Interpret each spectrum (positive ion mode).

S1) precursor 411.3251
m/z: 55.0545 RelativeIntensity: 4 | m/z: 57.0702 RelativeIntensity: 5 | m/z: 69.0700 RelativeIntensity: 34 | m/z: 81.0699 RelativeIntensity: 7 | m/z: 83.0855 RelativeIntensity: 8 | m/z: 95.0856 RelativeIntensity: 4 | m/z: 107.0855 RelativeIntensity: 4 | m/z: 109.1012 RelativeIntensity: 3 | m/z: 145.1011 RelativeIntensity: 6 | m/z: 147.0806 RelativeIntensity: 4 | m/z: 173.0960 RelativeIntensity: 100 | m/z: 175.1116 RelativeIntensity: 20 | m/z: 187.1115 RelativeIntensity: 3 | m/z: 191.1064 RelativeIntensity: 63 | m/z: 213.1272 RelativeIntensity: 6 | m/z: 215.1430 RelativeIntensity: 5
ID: C28H43O2+; most likely C28H42O2 as [M+H]+. No structure assigned. Class: Steroids and steroid derivatives.
Structure candidates, most likely first: CC(C)C(C)C=CC(C)C1CCC2C3=C(CCC21C)C1(C)CCC(O)CC1=CC3=O as [M+H]+: 0.44; Ergosterol peroxide, CC(C)C(C)C=CC(C)C1CCC2C1(C)CCC1C23C=CC2(CC(O)CCC12C)OO3 as [M+H-H2O]+: 0.04; other: 0.52
Fragment ions: m/z 215.1430 C15H19O+; m/z 213.1272 C15H17O+; m/z 191.1064 C12H15O2+; m/z 175.1116 C12H15O+; m/z 173.0960 C12H13O+; m/z 145.1011 C11H13+; m/z 83.0855 C6H11+; m/z 81.0699 C6H9+; m/z 69.0700 C5H9+; m/z 57.0702 C4H9+

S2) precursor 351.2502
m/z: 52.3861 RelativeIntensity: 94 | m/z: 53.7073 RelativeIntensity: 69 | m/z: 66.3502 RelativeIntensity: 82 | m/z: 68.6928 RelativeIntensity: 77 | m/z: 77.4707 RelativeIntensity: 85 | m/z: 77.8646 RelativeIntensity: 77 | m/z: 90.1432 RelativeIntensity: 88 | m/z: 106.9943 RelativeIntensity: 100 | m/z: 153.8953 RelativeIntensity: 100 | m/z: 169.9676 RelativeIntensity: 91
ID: Best ion formula, uncertain: C21H35O4+. This scan alone may not settle the call. Some main peaks are unassigned, so the spectrum may be mixed.

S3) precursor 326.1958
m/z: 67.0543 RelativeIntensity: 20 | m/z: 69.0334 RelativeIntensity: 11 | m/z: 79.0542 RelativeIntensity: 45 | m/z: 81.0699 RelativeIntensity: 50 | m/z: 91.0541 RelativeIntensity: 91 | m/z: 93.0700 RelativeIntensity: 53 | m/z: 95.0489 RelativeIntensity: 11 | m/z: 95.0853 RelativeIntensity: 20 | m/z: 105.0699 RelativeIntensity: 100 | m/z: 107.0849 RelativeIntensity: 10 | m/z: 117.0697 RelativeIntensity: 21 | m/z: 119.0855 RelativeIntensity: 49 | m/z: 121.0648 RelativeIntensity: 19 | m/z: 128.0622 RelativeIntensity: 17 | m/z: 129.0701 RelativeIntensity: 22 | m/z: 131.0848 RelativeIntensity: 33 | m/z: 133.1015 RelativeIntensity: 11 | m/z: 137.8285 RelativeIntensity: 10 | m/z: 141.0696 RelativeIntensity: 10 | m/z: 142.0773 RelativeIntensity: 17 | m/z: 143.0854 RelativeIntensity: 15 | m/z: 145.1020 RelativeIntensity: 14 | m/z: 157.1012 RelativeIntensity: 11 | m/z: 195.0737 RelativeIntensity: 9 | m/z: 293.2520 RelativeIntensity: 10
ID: Best ion formula, uncertain: C17H28NO5+.
Fragment ions: m/z 157.1012 C12H13+; m/z 145.1020 C11H13+; m/z 143.0854 C11H11+; m/z 142.0773 C11H10+•; m/z 141.0696 C11H9+; m/z 133.1015 C10H13+; m/z 131.0848 C10H11+; m/z 129.0701 C10H9+; m/z 128.0622 C10H8+•; m/z 121.0648 C8H9O+; m/z 119.0855 C9H11+; m/z 117.0697 C9H9+; m/z 107.0849 C8H11+; m/z 105.0699 C8H9+; m/z 95.0853 C7H11+; m/z 95.0489 C6H7O+; m/z 93.0700 C7H9+; m/z 91.0541 C7H7+; m/z 81.0699 C6H9+; m/z 79.0542 C6H7+; m/z 69.0334 C4H5O+; m/z 67.0543 C5H7+

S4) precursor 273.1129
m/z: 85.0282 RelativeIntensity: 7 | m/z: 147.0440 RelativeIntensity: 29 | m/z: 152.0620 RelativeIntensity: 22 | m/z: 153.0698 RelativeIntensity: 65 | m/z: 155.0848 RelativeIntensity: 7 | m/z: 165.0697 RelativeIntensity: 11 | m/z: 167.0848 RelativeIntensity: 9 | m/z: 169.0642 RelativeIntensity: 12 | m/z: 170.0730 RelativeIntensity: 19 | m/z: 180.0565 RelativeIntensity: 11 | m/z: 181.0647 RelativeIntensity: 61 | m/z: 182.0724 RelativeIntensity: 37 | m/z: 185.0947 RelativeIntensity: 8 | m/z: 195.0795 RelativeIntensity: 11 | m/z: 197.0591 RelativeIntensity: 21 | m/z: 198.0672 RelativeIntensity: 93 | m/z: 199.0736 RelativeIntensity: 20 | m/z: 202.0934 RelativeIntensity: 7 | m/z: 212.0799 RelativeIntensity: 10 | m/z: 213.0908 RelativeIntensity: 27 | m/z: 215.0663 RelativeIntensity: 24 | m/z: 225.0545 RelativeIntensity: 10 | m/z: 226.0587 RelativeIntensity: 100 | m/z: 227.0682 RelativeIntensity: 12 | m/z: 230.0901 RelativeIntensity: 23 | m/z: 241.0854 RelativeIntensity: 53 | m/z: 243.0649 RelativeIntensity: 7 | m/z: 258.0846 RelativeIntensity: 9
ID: C16H17O4+; most likely C16H16O4 as [M+H]+. No structure assigned. Class: Phenanthrenes and derivatives.
Fragment ions: m/z 243.0649 C14H11O4+ loss of C2H6; m/z 241.0854 C15H13O3+ loss of CH4O; m/z 225.0545 C14H9O3+ loss of C2H8O; m/z 213.0908 C14H13O2+ loss of C2H4O2; m/z 198.0672 C13H10O2+•; m/z 197.0591 C13H9O2+ loss of C3H8O2; m/z 195.0795 C14H11O+ loss of C2H6O3; m/z 182.0724 C13H10O+•; m/z 181.0647 C13H9O+ loss of C3H8O3; m/z 180.0565 C13H8O+•; m/z 170.0730 C12H10O+•; m/z 169.0642 C12H9O+; m/z 167.0848 C13H11+; m/z 165.0697 C13H9+; m/z 155.0848 C12H11+; m/z 153.0698 C12H9+; m/z 152.0620 C12H8+•; m/z 147.0440 C9H7O2+; m/z 85.0282 C4H5O2+

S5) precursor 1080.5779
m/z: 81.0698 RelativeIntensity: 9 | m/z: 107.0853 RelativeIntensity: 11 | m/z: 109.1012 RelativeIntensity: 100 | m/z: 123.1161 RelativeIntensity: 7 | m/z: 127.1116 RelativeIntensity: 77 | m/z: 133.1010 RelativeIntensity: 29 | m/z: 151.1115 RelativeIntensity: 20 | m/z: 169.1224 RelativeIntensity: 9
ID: Tentatively CCCCCC(O)CC(CC(=O)OC(CCCCC)CC(CC(=O)OC(CCCCC)CC(CC(=O)O)OC1OC(CO)C(O)C(O)C1O)OC1OC(CO)C(O)C(O)C1O)OC1OC(CO)C(O)C(O)C1O or a related isomer (C48H86O25, [M+NH4]+). Class: Fatty Acyls.
Structure candidates for C48H86O25 [M+NH4]+, most likely first: CCCCCC(O)CC(CC(=O)OC(CCCCC)CC(CC(=O)OC(CCCCC)CC(CC(=O)O)OC1OC(CO)C(O)C(O)C1O)OC1OC(CO)C(O)C(O)C1O)OC1OC(CO)C(O)C(O)C1O: 0.39; CCCCCC(CC(CC(=O)O)OC1OC(CO)C(O)C(O)C1O)OC(=O)CC(CC(CCCCC)OC(=O)CC(O)CC(CCCCC)OC1OC(CO)C(O)C(O)C1O)OC1OC(CO)C(O)C(O)C1O: 0.31; other: 0.30
Fragment ions: m/z 169.1224 C10H17O2+; m/z 151.1115 C10H15O+; m/z 133.1010 C10H13+; m/z 127.1116 C8H15O+; m/z 123.1161 C9H15+; m/z 109.1012 C8H13+; m/z 107.0853 C8H11+; m/z 81.0698 C6H9+

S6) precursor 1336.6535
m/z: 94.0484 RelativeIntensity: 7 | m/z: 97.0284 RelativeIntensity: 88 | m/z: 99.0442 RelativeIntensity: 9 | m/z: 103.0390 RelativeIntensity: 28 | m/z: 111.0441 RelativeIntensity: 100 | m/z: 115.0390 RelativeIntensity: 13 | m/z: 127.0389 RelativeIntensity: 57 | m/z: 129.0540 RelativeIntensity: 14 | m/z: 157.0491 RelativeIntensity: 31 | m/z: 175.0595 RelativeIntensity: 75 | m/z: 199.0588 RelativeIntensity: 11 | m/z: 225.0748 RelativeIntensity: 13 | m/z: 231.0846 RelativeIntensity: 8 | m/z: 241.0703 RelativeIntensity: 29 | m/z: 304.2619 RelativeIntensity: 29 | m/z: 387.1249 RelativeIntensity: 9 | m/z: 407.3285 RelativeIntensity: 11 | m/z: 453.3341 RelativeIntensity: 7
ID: Tentatively Tubeimoside I, CC1OC2OC3C(OCC(O)C3O)OC(=O)C34CCC(C)(C)CC3C3=CCC5C6(C)CC(O)C(OC7OC(CO)C(O)C(O)C7OC7OCC(OC(=O)CC(C)(O)CC(=O)OC1C(OC1OCC(O)C(O)C1O)C2O)C(O)C7O)C(C)(CO)C6CCC5(C)C3(C)CC4 or a related isomer (C63H98O29, [M+NH4]+). Class: Prenol lipids.
Structure candidates for C63H98O29 [M+NH4]+, most likely first: Tubeimoside I, CC1OC2OC3C(OCC(O)C3O)OC(=O)C34CCC(C)(C)CC3C3=CCC5C6(C)CC(O)C(OC7OC(CO)C(O)C(O)C7OC7OCC(OC(=O)CC(C)(O)CC(=O)OC1C(OC1OCC(O)C(O)C1O)C2O)C(O)C7O)C(C)(CO)C6CCC5(C)C3(C)CC4: 0.26; Tubeimoside a, CC1OC(OC2C(OC(=O)C34CCC(C)(C)CC3C3=CCC5C6(C)CC(O)C7OC8OC(CO)C(O)C(O)C8OC8OCC(O)C(O)C8OC(=O)CC(C)(O)CC(=O)OCC7(C)C6CCC5(C)C3(C)CC4)OCC(O)C2O)C(O)C(OC2OCC(O)C(O)C2O)C1O: 0.13; Tubeimoside 1, CC1OC(OC2C(OC(=O)C34C=CC5(C)C(=CCC6C7(C)CC(O)C(OC8OC(CO)C(O)C(O)C8OC8OCC(OC(=O)CC(C)(O)CC(=O)O)C(O)C8O)C(C)(C)C7CCC65C)C3CC(C)(C)CC4)OCC(O)C2OC2OCC(O)C(O)C2O)C(O)C(O)C1O: 0.05; CC1OC2OC3C(OCC(O)C3O)OC(=O)C34CCC(C)(C)CC3C3=CCC5C6(C)CC(O)C(OC7OC(CO)C(O)C(O)C7OC7OCC(O)C(O)C7OC(=O)CC(C)(O)CC(=O)OC1C(OC1OCC(O)C(O)C1O)C2O)C(C)(CO)C6CCC5(C)C3(C)CC4: 0.04; CC1OC2OC3C(OCC(O)C3O)OC(=O)C3CC(C)(C)CC4C5=CCC6C7(C)CC(O)C(OC8OC(CO)C(O)C(O)C8OC8OCC(OC(=O)CC(C)(O)CC(=O)OC1C(OC1OCC(O)C(O)C1O)C2O)C(O)C8O)C(C)(CO)C7CCC6(C)C5(C)CCC34: 0.03; other: 0.49
Fragment ions: m/z 241.0703 C11H13O6+; m/z 225.0748 C11H13O5+; m/z 175.0595 C7H11O5+; m/z 157.0491 C7H9O4+; m/z 129.0540 C6H9O3+; m/z 127.0389 C6H7O3+; m/z 115.0390 C5H7O3+; m/z 111.0441 C6H7O2+; m/z 103.0390 C4H7O3+; m/z 99.0442 C5H7O2+; m/z 97.0284 C5H5O2+
